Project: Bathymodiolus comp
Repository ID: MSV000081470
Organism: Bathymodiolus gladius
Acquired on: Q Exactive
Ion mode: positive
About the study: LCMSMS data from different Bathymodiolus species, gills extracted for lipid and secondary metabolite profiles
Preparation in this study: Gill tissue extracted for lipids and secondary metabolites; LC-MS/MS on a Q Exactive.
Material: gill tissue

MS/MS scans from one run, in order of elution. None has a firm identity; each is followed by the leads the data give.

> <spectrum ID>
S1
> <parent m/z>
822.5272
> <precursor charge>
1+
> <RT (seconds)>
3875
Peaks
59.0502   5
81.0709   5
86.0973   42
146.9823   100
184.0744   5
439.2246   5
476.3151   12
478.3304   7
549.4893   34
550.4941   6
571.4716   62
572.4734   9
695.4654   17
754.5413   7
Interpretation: Ion formula probably C45H77NO10P+. The call may need more than this one scan.

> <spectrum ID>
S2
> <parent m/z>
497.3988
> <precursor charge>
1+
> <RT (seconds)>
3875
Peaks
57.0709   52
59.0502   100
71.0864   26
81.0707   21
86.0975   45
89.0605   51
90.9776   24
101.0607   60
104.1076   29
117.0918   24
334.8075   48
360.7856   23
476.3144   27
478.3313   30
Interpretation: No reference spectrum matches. No formula scored well. Low-mass fragments fit 117.0918 C6H13O2+, 104.1076 C5H14NO+, 89.0605 C4H9O2+. Commonly read as 104.1076 (choline), 89.0605 (polyethylene glycol unit), though other structures fit.

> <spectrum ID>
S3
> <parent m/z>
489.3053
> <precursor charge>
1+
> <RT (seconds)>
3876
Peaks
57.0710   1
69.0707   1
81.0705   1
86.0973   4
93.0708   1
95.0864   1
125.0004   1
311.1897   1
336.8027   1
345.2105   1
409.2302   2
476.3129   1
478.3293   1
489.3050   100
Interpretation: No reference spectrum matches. No formula scored well. Low-mass fragments fit 81.0705 C6H9+.

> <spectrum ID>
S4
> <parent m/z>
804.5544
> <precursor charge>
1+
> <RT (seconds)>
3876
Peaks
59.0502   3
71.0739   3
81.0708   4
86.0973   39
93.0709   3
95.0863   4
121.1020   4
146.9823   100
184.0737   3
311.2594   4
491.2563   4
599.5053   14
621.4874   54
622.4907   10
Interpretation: Tentatively the lipid PC 36:4 (C44H80NO8P, [M+Na]+). Confidence 0.59.
Annotated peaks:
  86.0973 = C5H12N+
  95.0863 = C7H11+
  146.9823 = C2H5NaO4P+
  311.2594 = C19H35O3+
  491.2563 = C25H41NaO6P+
  599.5053 = C39H67O4+

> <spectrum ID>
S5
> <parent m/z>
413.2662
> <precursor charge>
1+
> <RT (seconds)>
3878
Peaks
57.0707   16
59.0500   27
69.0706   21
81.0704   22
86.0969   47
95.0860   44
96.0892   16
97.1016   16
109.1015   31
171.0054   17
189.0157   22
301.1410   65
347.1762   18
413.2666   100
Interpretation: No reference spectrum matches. No formula scored well. Low-mass fragments fit 109.1015 C8H13+, 97.1016 C7H13+, 95.0860 C7H11+, 86.0969 C5H12N+, 81.0704 C6H9+, 69.0706 C5H9+.

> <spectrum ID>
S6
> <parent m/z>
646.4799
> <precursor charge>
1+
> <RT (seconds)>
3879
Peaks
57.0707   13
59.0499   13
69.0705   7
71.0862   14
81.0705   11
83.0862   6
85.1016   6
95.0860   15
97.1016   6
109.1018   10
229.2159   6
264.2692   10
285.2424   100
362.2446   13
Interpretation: Ion formula probably C35H69NO7P+. Confidence 0.74.
Annotated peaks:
  57.0707 = C4H9+
  59.0499 = C3H7O+
  69.0705 = C5H9+
  71.0862 = C5H11+
  81.0705 = C6H9+
  83.0862 = C6H11+
  85.1016 = C6H13+
  95.0860 = C7H11+
  97.1016 = C7H13+
  109.1018 = C8H13+
  264.2692 = C18H34N+
  285.2424 = C17H33O3+

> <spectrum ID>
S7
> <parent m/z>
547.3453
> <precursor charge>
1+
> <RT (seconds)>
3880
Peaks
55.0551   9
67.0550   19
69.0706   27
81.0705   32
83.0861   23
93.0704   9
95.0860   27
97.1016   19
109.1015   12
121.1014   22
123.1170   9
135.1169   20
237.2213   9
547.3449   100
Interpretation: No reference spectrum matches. No formula scored well. Low-mass fragments fit 135.1169 C10H15+, 123.1170 C9H15+, 121.1014 C9H13+, 109.1015 C8H13+, 97.1016 C7H13+, 95.0860 C7H11+, 93.0704 C7H9+, 83.0861 C6H11+, 81.0705 C6H9+.

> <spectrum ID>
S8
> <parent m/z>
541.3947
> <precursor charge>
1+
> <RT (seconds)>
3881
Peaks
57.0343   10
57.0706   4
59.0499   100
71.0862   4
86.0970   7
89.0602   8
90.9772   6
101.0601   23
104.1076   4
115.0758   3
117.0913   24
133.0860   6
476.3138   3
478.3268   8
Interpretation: [M+H]+ of C27H56O10, probably PPG (9), CC(O)COC(C)COC(C)COC(C)COC(C)COC(C)COC(C)COC(C)COC(C)CO. Confidence 0.71.
Annotated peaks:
  57.0343 = C3H5O+
  59.0499 = C3H7O+
  71.0862 = C5H11+
  89.0602 = C4H9O2+
  101.0601 = C5H9O2+
  117.0913 = C6H13O2+
  133.0860 = C6H13O3+
Possible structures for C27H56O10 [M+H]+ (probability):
  PPG (9), CC(O)COC(C)COC(C)COC(C)COC(C)COC(C)COC(C)COC(C)COC(C)CO, p=0.71
  other, p=0.29

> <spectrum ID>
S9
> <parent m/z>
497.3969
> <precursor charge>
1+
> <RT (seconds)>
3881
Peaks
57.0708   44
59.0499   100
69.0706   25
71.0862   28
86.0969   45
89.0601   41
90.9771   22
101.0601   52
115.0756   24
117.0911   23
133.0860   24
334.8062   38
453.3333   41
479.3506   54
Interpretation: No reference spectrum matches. No formula scored well. Low-mass fragments fit 133.0860 C6H13O3+, 117.0911 C6H13O2+, 115.0756 C6H11O2+, 101.0601 C5H9O2+, 89.0601 C4H9O2+, 86.0969 C5H12N+, 71.0862 C5H11+, 69.0706 C5H9+. Commonly read as 133.0860 (polyethylene glycol unit), 89.0601 (polyethylene glycol unit), though other structures fit.

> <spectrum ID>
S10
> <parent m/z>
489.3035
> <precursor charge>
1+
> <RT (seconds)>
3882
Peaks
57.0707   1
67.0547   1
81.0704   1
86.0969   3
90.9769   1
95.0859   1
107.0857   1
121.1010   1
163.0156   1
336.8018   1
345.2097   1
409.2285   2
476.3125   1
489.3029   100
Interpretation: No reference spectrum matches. No formula scored well. Low-mass fragments fit 107.0857 C8H11+, 95.0859 C7H11+, 86.0969 C5H12N+, 81.0704 C6H9+, 67.0547 C5H7+. Commonly read as 86.0969 (leucine or isoleucine immonium), though other structures fit.

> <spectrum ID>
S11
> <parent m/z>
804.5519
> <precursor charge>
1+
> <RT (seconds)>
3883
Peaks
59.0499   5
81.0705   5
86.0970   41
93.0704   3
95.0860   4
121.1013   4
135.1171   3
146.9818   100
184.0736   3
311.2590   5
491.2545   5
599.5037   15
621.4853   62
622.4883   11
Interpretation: Tentatively the lipid PC 36:4 (C44H80NO8P, [M+Na]+). Confidence 0.59.
Annotated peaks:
  59.0499 = C3H7O+
  81.0705 = C6H9+
  86.0970 = C5H12N+
  95.0860 = C7H11+
  146.9818 = C2H5NaO4P+
  311.2590 = C19H35O3+
  491.2545 = C25H41NaO6P+

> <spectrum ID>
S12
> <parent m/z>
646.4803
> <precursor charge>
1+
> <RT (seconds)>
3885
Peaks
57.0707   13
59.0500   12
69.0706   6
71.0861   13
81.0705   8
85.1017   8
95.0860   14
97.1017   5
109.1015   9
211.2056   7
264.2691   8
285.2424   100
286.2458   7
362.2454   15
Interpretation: Ion formula probably C35H69NO7P+. Confidence 0.74.
Annotated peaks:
  57.0707 = C4H9+
  59.0500 = C3H7O+
  69.0706 = C5H9+
  71.0861 = C5H11+
  81.0705 = C6H9+
  85.1017 = C6H13+
  95.0860 = C7H11+
  97.1017 = C7H13+
  109.1015 = C8H13+
  211.2056 = C14H27O+
  264.2691 = C18H34N+
  285.2424 = C17H33O3+

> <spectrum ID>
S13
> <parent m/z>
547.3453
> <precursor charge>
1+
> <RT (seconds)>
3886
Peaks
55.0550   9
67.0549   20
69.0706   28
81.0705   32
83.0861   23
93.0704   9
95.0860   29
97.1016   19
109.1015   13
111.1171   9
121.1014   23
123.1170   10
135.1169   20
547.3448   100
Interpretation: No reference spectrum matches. Ranked ion formulas (unconfirmed): C32H51O5S+, score 0.35; C26H52NaO10+, score 0.11. Low-mass fragments fit 135.1169 C10H15+, 123.1170 C9H15+, 121.1014 C9H13+, 111.1171 C8H15+, 109.1015 C8H13+, 97.1016 C7H13+, 95.0860 C7H11+, 93.0704 C7H9+, 83.0861 C6H11+, 81.0705 C6H9+, 69.0706 C5H9+, 67.0549 C5H7+.

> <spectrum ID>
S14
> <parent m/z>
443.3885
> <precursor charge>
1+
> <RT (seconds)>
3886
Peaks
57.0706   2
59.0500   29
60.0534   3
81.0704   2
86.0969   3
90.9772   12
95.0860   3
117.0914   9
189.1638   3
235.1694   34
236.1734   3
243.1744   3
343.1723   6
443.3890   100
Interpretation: C30H51O2+; most likely C30H50O2 as [M+H]+. No structure assigned. Confidence 0.81.
Annotated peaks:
  57.0706 = C4H9+
  59.0500 = C3H7O+
  81.0704 = C6H9+
  95.0860 = C7H11+
  117.0914 = C6H13O2+
  189.1638 = C14H21+
  235.1694 = C15H23O2+
  243.1744 = C17H23O+
  443.3890 = precursor

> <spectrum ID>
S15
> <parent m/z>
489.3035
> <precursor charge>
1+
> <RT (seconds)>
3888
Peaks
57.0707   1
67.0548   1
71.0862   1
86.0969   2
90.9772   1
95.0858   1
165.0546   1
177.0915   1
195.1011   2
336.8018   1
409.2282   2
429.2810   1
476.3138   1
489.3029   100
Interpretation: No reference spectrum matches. No formula scored well. Low-mass fragments fit 95.0858 C7H11+, 86.0969 C5H12N+, 71.0862 C5H11+, 67.0548 C5H7+. Commonly read as 86.0969 (leucine or isoleucine immonium), though other structures fit.

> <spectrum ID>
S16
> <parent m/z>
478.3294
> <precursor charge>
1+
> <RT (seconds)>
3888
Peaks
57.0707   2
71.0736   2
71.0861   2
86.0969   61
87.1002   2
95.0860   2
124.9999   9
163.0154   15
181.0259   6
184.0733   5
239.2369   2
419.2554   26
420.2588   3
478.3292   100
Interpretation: Tentatively the lipid LPC 16:0 (C24H50NO7P, [M+H-H2O]+). Confidence 0.57.
Annotated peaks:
  86.0969 = C5H12N+
  124.9999 = C2H6O4P+
  163.0154 = C5H8O4P+
  181.0259 = C5H10O5P+
  184.0733 = C5H15NO4P+
  478.3292 = precursor

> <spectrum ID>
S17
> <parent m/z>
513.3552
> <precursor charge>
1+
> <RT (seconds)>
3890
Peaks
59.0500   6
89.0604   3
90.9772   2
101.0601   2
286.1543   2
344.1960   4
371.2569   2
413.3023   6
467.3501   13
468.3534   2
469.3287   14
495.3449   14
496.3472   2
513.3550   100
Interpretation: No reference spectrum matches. No formula scored well. Low-mass fragments fit 101.0601 C5H9O2+, 89.0604 C4H9O2+. Commonly read as 89.0604 (polyethylene glycol unit), though other structures fit.

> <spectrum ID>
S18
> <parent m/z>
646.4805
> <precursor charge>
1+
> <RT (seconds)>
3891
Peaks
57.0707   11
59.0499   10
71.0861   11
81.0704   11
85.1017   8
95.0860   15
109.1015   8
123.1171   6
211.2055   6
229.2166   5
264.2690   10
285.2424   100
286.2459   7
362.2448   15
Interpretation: Tentatively the lipid PE O-30:2 (C35H68NO7P, [M+H]+). Confidence 0.74.
Annotated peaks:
  57.0707 = C4H9+
  59.0499 = C3H7O+
  71.0861 = C5H11+
  81.0704 = C6H9+
  85.1017 = C6H13+
  95.0860 = C7H11+
  109.1015 = C8H13+
  123.1171 = C9H15+
  211.2055 = C14H27O+
  229.2166 = C14H29O2+
  264.2690 = C18H34N+
  285.2424 = C17H33O3+

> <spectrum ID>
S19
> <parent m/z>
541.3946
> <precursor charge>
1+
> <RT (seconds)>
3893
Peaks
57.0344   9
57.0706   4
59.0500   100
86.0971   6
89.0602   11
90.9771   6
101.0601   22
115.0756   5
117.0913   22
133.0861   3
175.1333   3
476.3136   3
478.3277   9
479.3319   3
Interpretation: [M+H]+ of C27H56O10, probably PPG (9), CC(O)COC(C)COC(C)COC(C)COC(C)COC(C)COC(C)COC(C)COC(C)CO. Class: Organooxygen compounds. Confidence 0.71.
Annotated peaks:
  57.0344 = C3H5O+
  59.0500 = C3H7O+
  89.0602 = C4H9O2+
  101.0601 = C5H9O2+
  115.0756 = C6H11O2+
  117.0913 = C6H13O2+
Possible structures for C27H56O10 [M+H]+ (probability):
  PPG (9), CC(O)COC(C)COC(C)COC(C)COC(C)COC(C)COC(C)COC(C)COC(C)CO, p=0.71
  other, p=0.29

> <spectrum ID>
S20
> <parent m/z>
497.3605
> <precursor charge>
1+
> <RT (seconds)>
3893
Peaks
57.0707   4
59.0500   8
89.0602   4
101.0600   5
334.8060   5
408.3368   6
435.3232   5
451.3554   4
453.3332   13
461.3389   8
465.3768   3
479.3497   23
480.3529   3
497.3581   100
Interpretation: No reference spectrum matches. No formula scored well. Low-mass fragments fit 101.0600 C5H9O2+, 89.0602 C4H9O2+. Commonly read as 89.0602 (polyethylene glycol unit), though other structures fit.

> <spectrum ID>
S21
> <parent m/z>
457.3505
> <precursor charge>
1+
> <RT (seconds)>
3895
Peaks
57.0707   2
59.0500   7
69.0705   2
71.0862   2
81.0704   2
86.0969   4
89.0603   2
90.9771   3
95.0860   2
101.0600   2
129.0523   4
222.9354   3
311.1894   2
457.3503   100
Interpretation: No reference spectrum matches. No formula scored well. Low-mass fragments fit 101.0600 C5H9O2+, 95.0860 C7H11+, 89.0603 C4H9O2+, 86.0969 C5H12N+, 81.0704 C6H9+, 71.0862 C5H11+, 69.0705 C5H9+. Commonly read as 89.0603 (polyethylene glycol unit), 86.0969 (leucine or isoleucine immonium), though other structures fit.

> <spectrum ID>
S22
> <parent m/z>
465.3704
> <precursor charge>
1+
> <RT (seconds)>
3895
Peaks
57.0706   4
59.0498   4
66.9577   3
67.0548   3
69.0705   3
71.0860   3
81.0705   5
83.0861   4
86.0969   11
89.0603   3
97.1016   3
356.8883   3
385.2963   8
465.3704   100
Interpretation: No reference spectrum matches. No formula scored well. Low-mass fragments fit 97.1016 C7H13+, 89.0603 C4H9O2+, 86.0969 C5H12N+, 83.0861 C6H11+, 81.0705 C6H9+, 71.0860 C5H11+, 69.0705 C5H9+, 67.0548 C5H7+, 59.0498 C3H7O+. Commonly read as 89.0603 (polyethylene glycol unit), though other structures fit.

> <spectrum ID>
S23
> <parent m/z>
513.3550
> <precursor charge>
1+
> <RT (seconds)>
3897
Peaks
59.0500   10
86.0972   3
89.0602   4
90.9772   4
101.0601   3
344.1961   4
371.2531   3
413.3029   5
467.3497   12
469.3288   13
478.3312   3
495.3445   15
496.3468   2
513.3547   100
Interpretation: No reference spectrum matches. No formula scored well. Low-mass fragments fit 101.0601 C5H9O2+, 89.0602 C4H9O2+, 86.0972 C5H12N+. Commonly read as 89.0602 (polyethylene glycol unit), 86.0972 (leucine or isoleucine immonium), though other structures fit.

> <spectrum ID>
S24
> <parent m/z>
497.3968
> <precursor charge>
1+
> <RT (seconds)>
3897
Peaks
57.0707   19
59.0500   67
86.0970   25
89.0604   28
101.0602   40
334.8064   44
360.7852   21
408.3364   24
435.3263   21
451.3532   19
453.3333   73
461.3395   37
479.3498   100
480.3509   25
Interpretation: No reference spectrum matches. No formula scored well. Low-mass fragments fit 101.0602 C5H9O2+, 89.0604 C4H9O2+, 86.0970 C5H12N+. Commonly read as 89.0604 (polyethylene glycol unit), 86.0970 (leucine or isoleucine immonium), though other structures fit.

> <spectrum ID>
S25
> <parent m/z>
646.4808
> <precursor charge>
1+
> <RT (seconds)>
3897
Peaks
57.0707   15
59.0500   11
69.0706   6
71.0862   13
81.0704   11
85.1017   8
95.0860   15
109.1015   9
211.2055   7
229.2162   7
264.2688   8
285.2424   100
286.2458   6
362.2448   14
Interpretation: Ion formula probably C35H69NO7P+. Confidence 0.74.
Annotated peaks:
  57.0707 = C4H9+
  59.0500 = C3H7O+
  69.0706 = C5H9+
  71.0862 = C5H11+
  81.0704 = C6H9+
  85.1017 = C6H13+
  95.0860 = C7H11+
  109.1015 = C8H13+
  211.2055 = C14H27O+
  229.2162 = C14H29O2+
  264.2688 = C18H34N+
  285.2424 = C17H33O3+

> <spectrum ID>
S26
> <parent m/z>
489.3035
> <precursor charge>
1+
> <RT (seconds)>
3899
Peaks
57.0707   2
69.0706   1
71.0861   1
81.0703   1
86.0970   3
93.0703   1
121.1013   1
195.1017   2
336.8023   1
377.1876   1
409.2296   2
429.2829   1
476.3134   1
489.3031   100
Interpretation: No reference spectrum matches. No formula scored well. Precursor loses C2H4O2 to 429.2829. Low-mass fragments fit 121.1013 C9H13+, 93.0703 C7H9+, 86.0970 C5H12N+, 81.0703 C6H9+, 71.0861 C5H11+, 69.0706 C5H9+. Commonly read as 86.0970 (leucine or isoleucine immonium), though other structures fit.

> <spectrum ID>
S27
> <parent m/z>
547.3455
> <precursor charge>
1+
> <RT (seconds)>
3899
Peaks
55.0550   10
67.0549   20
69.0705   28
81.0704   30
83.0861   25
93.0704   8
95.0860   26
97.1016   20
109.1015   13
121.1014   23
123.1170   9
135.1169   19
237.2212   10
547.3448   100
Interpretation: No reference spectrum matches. No formula scored well. Low-mass fragments fit 135.1169 C10H15+, 123.1170 C9H15+, 121.1014 C9H13+, 109.1015 C8H13+, 97.1016 C7H13+, 95.0860 C7H11+, 93.0704 C7H9+, 83.0861 C6H11+, 81.0704 C6H9+, 69.0705 C5H9+, 67.0549 C5H7+.

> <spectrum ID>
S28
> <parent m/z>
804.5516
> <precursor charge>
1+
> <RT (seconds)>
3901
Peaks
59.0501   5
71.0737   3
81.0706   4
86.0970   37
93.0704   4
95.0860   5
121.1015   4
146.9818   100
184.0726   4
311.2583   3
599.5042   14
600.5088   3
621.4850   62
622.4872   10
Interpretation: Tentatively the lipid PC 36:4 (C44H80NO8P, [M+Na]+). Confidence 0.59.
Annotated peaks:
  59.0501 = C3H7O+
  81.0706 = C6H9+
  86.0970 = C5H12N+
  93.0704 = C7H9+
  95.0860 = C7H11+
  121.1015 = C9H13+
  146.9818 = C2H5NaO4P+

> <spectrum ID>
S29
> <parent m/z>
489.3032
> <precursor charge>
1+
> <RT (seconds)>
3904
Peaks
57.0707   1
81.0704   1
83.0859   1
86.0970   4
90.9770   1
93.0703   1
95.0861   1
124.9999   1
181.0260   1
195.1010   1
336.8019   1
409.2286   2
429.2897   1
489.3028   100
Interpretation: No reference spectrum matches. No formula scored well. Low-mass fragments fit 95.0861 C7H11+, 93.0703 C7H9+, 86.0970 C5H12N+, 83.0859 C6H11+, 81.0704 C6H9+.
